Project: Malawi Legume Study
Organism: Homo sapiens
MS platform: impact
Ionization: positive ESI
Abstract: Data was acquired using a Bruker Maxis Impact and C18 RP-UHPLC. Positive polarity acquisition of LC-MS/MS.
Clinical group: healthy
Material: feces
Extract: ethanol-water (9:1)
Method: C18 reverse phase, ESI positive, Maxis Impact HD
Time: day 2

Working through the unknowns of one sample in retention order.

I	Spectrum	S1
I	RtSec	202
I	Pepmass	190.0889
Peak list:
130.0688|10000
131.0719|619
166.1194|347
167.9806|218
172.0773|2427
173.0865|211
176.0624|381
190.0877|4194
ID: C8H16NO2S+; most likely C8H15NO2S as [M+H]+. No structure assigned. A better scan would help confirm this.
Peak assignments: 130.0688 = C6H12NS+ loss of C2H4O2; 190.0877 = precursor

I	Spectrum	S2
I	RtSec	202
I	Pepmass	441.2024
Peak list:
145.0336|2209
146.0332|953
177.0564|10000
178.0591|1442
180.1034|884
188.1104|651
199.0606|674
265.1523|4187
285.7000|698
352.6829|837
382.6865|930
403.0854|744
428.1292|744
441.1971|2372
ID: [M+H]+ of C24H28N2O6; probably Diferuloyl putrescine, COc1cc(C=CC(=O)NCCCCNC(=O)C=Cc2ccc(O)c(OC)c2)ccc1O or a near isomer. Class: Cinnamic acids and derivatives.
Peak assignments: 180.1034 = C10H14NO2+; 199.0606 = C9H11O5+; 441.1971 = precursor
Possible structures for C24H28N2O6 [M+H]+ (probability): Diferuloyl putrescine, COc1cc(C=CC(=O)NCCCCNC(=O)C=Cc2ccc(O)c(OC)c2)ccc1O 45%; COc1ccc(C=CC(=O)NCCCCNC(=O)C=Cc2ccc(OC)c(O)c2)cc1O 9%; something else 46%

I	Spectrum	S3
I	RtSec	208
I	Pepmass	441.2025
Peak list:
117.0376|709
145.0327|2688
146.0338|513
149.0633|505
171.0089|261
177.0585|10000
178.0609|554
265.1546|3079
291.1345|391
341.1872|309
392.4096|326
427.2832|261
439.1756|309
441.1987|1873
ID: Tentatively Diferuloyl putrescine, COc1cc(C=CC(=O)NCCCCNC(=O)C=Cc2ccc(O)c(OC)c2)ccc1O or a related isomer (C24H28N2O6, [M+H]+). A better scan would help confirm this.
Peak assignments: 265.1546 = C14H21N2O3+ loss of C10H8O3; 441.1987 = precursor
Possible structures for C24H28N2O6 [M+H]+ (probability): Diferuloyl putrescine, COc1cc(C=CC(=O)NCCCCNC(=O)C=Cc2ccc(O)c(OC)c2)ccc1O 39%; COc1ccc(C=CC(=O)NCCCCNC(=O)C=Cc2ccc(OC)c(O)c2)cc1O 11%; COc1cc(C=CC(=O)NCCCCNC(=O)C=Cc2cccc(O)c2OC)ccc1O 3%; something else 47%

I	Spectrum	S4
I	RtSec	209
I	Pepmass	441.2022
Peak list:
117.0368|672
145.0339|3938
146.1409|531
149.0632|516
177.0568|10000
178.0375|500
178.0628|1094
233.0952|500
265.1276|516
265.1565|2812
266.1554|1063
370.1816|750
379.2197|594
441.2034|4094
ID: [M+H]+ of C24H28N2O6; probably Diferuloyl putrescine, COc1cc(C=CC(=O)NCCCCNC(=O)C=Cc2ccc(O)c(OC)c2)ccc1O or a near isomer. Class: Cinnamic acids and derivatives.
Peak assignments: 233.0952 = C17H13O+; 265.1565 = C14H21N2O3+ loss of C10H8O3; 266.1554 = C18H20NO+ loss of C6H9NO5; 441.2034 = precursor
Possible structures for C24H28N2O6 [M+H]+ (probability): Diferuloyl putrescine, COc1cc(C=CC(=O)NCCCCNC(=O)C=Cc2ccc(O)c(OC)c2)ccc1O 45%; COc1ccc(C=CC(=O)NCCCCNC(=O)C=Cc2ccc(OC)c(O)c2)cc1O 16%; COc1cc(C=CC(=O)NCCCCNC(=O)C=Cc2cccc(O)c2OC)ccc1O 4%; something else 35%

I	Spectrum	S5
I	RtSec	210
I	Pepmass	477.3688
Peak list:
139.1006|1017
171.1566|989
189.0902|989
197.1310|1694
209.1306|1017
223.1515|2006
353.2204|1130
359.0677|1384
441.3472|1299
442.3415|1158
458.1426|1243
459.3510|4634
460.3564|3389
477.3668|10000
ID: Losses from the precursor: 2 H2O to 441.3472.

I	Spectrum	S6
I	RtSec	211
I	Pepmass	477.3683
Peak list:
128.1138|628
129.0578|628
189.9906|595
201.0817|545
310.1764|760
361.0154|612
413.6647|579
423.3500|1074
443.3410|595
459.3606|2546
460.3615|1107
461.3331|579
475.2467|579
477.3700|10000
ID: Ion formula probably C28H49N2O4+.

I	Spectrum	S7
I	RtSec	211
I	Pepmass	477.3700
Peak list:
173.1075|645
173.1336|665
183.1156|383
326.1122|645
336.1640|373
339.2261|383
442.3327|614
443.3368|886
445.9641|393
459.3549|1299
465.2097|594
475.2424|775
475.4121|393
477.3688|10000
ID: Losses from the precursor: H2O + NH3 to 442.3327. Low-mass fragments fit 173.1336 C13H17+.

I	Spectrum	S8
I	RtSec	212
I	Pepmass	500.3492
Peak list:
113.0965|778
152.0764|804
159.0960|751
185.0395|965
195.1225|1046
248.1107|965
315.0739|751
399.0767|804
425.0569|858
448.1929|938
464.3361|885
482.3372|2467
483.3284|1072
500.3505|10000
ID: Ion formula probably C29H46N3O4+.

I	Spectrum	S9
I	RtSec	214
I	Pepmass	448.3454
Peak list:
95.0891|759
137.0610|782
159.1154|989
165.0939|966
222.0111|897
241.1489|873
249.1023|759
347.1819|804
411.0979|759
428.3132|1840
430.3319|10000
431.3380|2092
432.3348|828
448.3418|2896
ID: The ion is C27H46NO4+. A better scan would help confirm this.
Peak assignments: 137.0610 = C8H9O2+; 430.3319 = C27H44NO3+ loss of H2O; 448.3418 = precursor

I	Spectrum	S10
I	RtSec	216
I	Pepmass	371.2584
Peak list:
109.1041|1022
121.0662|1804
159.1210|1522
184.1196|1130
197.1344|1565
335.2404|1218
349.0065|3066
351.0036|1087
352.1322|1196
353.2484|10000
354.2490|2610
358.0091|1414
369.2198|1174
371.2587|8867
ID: The ion is C24H35O3+.

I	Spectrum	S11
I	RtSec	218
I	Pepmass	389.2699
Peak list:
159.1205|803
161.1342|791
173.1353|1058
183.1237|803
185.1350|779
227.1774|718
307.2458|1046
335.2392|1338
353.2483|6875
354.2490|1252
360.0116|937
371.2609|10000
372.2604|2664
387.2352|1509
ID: C24H37O4+; most likely C24H36O4 as [M+H]+. No structure assigned. Class: Steroids and steroid derivatives.
Peak assignments: 335.2392 = C24H31O+ loss of 3 H2O; 353.2483 = C24H33O2+ loss of 2 H2O; 371.2609 = C24H35O3+ loss of H2O
Possible structures for C24H36O4 [M+H]+ (probability): 3,12-Diketocholanic acid, CC(CCC(=O)O)C1CCC2C3CCC4CC(=O)CCC4(C)C3CC(=O)C12C 25%; 3alpha-Hydroxy-15-oxo-5beta-chol-8-en-24-oic Acid, CC(CCC(=O)O)C1CC(=O)C2C3=C(CCC21C)C1(C)CCC(O)CC1CC3 7%; 3beta-Hydroxy-11-oxo-5beta-chol-8-en-24-oic Acid, CC(CCC(=O)O)C1CCC2C3=C(C(=O)CC21C)C1(C)CCC(O)CC1CC3 6%; 7,12-Dioxo-5beta-cholan-24-oic acid, CC(CCC(=O)O)C1CCC2C3C(=O)CC4CCCCC4(C)C3CC(=O)C12C 6%; something else 56%

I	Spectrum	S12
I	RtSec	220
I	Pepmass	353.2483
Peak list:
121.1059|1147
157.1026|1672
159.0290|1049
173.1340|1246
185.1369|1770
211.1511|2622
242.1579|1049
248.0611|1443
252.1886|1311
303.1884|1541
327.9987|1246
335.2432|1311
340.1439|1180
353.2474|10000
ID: Ion formula probably C24H33O2+. Much of the strong signal is not assigned to this ion.

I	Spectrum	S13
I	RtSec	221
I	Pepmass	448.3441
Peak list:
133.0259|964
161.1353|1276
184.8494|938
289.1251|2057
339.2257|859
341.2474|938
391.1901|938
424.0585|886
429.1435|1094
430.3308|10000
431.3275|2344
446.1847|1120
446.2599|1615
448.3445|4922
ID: Ion formula probably C27H46NO4+. Class: Steroids and steroid derivatives.
Peak assignments: 430.3308 = C27H44NO3+ loss of H2O; 448.3445 = precursor

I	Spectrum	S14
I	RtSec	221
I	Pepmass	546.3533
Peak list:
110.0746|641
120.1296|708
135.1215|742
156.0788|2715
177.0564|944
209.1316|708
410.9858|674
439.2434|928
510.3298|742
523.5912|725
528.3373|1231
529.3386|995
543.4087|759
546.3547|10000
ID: The ion is C30H48N3O6+. A better scan would help confirm this.

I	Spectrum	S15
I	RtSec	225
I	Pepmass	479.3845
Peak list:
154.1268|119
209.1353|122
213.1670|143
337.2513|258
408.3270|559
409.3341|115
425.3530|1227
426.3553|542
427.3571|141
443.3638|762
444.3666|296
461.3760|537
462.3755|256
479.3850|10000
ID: [M+H]+ of C28H50N2O4; probably Putrescine-CA, CC(CCC(=O)NCCCCN)C1CCC2C3C(O)CC4CC(O)CCC4(C)C3CC(O)C12C or a near isomer. Class: Steroids and steroid derivatives.
Peak assignments: 337.2513 = C19H33N2O3+ loss of C9H18O; 408.3270 = C28H42NO+ loss of H9NO3; 425.3530 = C28H45N2O+ loss of 3 H2O; 443.3638 = C28H47N2O2+ loss of 2 H2O; 461.3760 = C28H49N2O3+ loss of H2O; 479.3850 = precursor
Possible structures for C28H50N2O4 [M+H]+ (probability): Putrescine-CA, CC(CCC(=O)NCCCCN)C1CCC2C3C(O)CC4CC(O)CCC4(C)C3CC(O)C12C 49%; CC(CCC(=O)NCCCCN)C1CCC2C3C(O)C(O)C4CC(O)CCC4(C)C3CCC12C (in silico) 3%; something else 48%

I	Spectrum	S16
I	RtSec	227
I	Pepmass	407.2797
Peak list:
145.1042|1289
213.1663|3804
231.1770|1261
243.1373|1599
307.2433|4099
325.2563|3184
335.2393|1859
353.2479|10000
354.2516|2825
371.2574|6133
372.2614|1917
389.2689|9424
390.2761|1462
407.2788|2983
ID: Tentatively 3-alpha-7-beta-12-keto, CC(CCC(=O)O)C1CCC2C3C(O)CC4CC(O)CCC4(C)C3CC(=O)C12C (C24H38O5, [M+H]+). Class: Steroids and steroid derivatives.
Peak assignments: 307.2433 = C23H31+ loss of CH8O5; 335.2393 = C24H31O+ loss of H8O4; 353.2479 = C24H33O2+ loss of 3 H2O; 371.2574 = C24H35O3+ loss of 2 H2O; 389.2689 = C24H37O4+ loss of H2O; 407.2788 = precursor
Possible structures for C24H38O5 [M+H]+ (probability): 3-alpha-7-beta-12-keto, CC(CCC(=O)O)C1CCC2C3C(O)CC4CC(O)CCC4(C)C3CC(=O)C12C 56%; 3alpha,12beta-Dihydroxy-11-oxo-5beta-cholan-24-oic Acid, CC(CCC(=O)O)C1CCC2C3CCC4CC(O)CCC4(C)C3C(=O)C(O)C12C 5%; CC(CCC(=O)O)C1CC(=O)C2C3CCC4CC(O)CCC4(C)C3CC(O)C12C 4%; something else 35%

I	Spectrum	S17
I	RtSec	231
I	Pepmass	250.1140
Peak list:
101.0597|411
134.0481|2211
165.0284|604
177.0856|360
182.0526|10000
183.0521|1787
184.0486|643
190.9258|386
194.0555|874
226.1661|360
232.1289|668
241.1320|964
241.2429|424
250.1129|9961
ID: Ion formula probably C11H16N5S+. A better scan would help confirm this.

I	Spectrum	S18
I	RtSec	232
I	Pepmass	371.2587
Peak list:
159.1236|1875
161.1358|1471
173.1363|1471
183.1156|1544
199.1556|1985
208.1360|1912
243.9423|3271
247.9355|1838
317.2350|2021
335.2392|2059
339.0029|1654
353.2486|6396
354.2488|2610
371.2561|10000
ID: The ion is C24H35O3+. Much of the strong signal is not assigned to this ion.

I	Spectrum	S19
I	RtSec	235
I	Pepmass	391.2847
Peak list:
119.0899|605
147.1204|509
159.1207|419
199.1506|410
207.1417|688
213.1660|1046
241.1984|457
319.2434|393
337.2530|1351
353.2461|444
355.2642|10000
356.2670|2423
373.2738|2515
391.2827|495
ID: The ion is C24H39O4+. A better scan would help confirm this.
Peak assignments: 337.2530 = C24H33O+ loss of 3 H2O; 355.2642 = C24H35O2+ loss of 2 H2O; 373.2738 = C24H37O3+ loss of H2O; 391.2827 = precursor

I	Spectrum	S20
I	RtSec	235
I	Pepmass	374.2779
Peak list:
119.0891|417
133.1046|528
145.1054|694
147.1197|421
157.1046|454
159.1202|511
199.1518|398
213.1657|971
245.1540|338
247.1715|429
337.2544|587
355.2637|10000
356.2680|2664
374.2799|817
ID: Candidate ion formulas, none certain: C22H36N3O2+, score 0.27.

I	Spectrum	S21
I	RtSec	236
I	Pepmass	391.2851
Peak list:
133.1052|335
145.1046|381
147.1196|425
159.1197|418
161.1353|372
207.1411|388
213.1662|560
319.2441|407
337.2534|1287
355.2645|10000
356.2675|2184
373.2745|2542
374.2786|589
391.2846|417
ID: The ion is C24H39O4+. A better scan would help confirm this.
Peak assignments: 319.2441 = C24H31+ loss of H8O4; 337.2534 = C24H33O+ loss of 3 H2O; 355.2645 = C24H35O2+ loss of 2 H2O; 373.2745 = C24H37O3+ loss of H2O; 391.2846 = precursor

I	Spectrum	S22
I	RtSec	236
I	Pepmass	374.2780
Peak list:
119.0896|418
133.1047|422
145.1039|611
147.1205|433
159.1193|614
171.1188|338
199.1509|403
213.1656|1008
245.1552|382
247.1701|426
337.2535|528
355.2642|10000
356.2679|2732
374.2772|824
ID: Candidate ion formulas, none certain: C22H36N3O2+, score 0.64. If right, neutral C22H35N3O2, [M+H]+. If C22H36N3O2+: fragment formulas: 247.1701 C16H23O2+, 213.1656 C16H21+.

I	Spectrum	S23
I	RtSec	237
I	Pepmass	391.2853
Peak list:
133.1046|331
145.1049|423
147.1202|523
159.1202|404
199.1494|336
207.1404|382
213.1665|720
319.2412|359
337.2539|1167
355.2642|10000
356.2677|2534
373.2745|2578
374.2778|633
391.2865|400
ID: The ion is C24H39O4+. A better scan would help confirm this.
Peak assignments: 337.2539 = C24H33O+ loss of 3 H2O; 355.2642 = C24H35O2+ loss of 2 H2O; 373.2745 = C24H37O3+ loss of H2O; 391.2865 = precursor

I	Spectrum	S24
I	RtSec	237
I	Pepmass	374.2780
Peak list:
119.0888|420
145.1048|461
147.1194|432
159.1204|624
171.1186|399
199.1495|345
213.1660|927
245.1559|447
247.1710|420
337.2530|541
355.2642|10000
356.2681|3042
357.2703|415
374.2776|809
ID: Candidate ion formulas, none certain: C22H36N3O2+, score 0.57. If right, neutral C22H35N3O2, [M+H]+.

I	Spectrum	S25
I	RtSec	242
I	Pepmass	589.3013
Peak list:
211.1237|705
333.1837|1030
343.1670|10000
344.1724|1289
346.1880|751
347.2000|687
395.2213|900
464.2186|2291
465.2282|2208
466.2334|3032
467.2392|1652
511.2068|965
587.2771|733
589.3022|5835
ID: Ion formula probably C33H41N4O6+. Class: Tetrapyrroles and derivatives.
Peak assignments: 211.1237 = C14H15N2+; 347.2000 = C24H27O2+; 465.2282 = C28H33O6+ loss of C5H8N4; 466.2334 = C26H32N3O5+ loss of C7H9NO; 589.3022 = precursor
Possible structures for C33H40N4O6 [M+H]+ (probability): C=CC1=C(C)C(CC2=NC(=Cc3[nH]c(CC4NC(=O)C(C)=C4CC)c(C)c3CCC(=O)O)C(CCC(=O)O)=C2C)NC1=O 43%; C=CC1=C(C)C(=O)NC1CC1=NC(=Cc2[nH]c(CC3NC(=O)C(CC)=C3C)c(C)c2CCC(=O)O)C(CCC(=O)O)=C1C 3%; something else 54%

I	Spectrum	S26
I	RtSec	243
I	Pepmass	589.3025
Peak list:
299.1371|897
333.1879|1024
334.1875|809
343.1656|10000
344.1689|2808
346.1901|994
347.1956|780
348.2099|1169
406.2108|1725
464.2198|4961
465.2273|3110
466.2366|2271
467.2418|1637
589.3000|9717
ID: Tentatively C=CC1=C(C)C(CC2=NC(=Cc3[nH]c(CC4NC(=O)C(C)=C4CC)c(C)c3CCC(=O)O)C(CCC(=O)O)=C2C)NC1=O (C33H40N4O6, [M+H]+). Class: Tetrapyrroles and derivatives. A better scan would help confirm this.
Peak assignments: 343.1656 = C19H23N2O4+; 346.1901 = C22H24N3O+; 347.1956 = C19H27N2O4+; 348.2099 = C22H26N3O+; 406.2108 = C24H28N3O3+ loss of C9H13NO3; 465.2273 = C28H33O6+ loss of C5H8N4; 589.3000 = precursor
Possible structures for C33H40N4O6 [M+H]+ (probability): C=CC1=C(C)C(CC2=NC(=Cc3[nH]c(CC4NC(=O)C(C)=C4CC)c(C)c3CCC(=O)O)C(CCC(=O)O)=C2C)NC1=O 58%; something else 42%

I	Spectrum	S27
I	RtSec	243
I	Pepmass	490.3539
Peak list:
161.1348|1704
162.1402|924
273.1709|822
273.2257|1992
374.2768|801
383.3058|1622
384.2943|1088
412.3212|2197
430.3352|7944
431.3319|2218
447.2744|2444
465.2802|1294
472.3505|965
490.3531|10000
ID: Ion formula probably C29H48NO5+. Class: Steroids and steroid derivatives.
Peak assignments: 273.1709 = C14H25O5+; 412.3212 = C27H42NO2+ loss of C2H6O3; 430.3352 = C27H44NO3+ loss of C2H4O2; 490.3531 = precursor

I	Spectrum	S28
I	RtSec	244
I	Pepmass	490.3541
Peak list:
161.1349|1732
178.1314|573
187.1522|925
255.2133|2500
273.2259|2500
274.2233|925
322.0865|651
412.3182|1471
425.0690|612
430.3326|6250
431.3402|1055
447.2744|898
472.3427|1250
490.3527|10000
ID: The ion is C29H48NO5+.

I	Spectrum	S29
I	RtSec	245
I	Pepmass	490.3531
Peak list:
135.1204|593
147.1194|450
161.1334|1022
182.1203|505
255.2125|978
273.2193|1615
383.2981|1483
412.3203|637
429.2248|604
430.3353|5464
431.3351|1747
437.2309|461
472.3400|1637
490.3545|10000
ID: Ion formula probably C29H48NO5+.
Peak assignments: 161.1334 = C12H17+; 255.2125 = C19H27+; 273.2193 = C19H29O+; 412.3203 = C27H42NO2+ loss of C2H6O3; 430.3353 = C27H44NO3+ loss of C2H4O2; 472.3400 = C29H46NO4+ loss of H2O; 490.3545 = precursor
